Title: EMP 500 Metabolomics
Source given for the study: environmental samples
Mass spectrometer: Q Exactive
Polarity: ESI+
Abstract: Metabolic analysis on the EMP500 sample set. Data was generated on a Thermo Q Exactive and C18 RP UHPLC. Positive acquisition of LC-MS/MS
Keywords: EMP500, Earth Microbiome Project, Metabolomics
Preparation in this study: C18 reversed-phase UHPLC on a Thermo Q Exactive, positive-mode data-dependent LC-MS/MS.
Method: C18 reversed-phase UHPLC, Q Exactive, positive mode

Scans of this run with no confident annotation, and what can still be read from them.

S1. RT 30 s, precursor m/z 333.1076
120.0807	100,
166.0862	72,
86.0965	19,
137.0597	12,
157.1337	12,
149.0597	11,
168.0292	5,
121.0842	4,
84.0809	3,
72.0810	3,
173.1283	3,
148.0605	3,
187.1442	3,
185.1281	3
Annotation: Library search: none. Tentative formulas, best first: C16H17N2O6+ 0.67. If right, neutral C16H16N2O6, [M+H]+. If C16H17N2O6+: assigned ions: 168.0292 C7H6NO4+, 166.0862 C9H12NO2+, 149.0597 C9H9O2+, 137.0597 C8H9O2+, 120.0807 C8H10N+.

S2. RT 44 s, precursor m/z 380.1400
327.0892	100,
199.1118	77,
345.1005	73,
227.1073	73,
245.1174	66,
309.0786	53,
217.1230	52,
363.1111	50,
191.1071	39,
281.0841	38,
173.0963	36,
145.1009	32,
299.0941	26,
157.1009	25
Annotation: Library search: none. No confident formula. Low-mass fragments fit 157.1009 C12H13+, 145.1009 C11H13+.

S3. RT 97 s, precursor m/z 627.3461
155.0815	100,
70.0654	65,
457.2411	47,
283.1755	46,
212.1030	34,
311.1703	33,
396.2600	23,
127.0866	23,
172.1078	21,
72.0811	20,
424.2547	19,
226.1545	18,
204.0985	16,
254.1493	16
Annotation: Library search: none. No confident formula. Low-mass fragments fit 172.1078 C7H14N3O2+, 155.0815 C7H11N2O2+, 127.0866 C6H11N2O+, 72.0811 C4H10N+, 70.0654 C4H8N+. Commonly read as 70.0654 (proline immonium), though other structures fit.
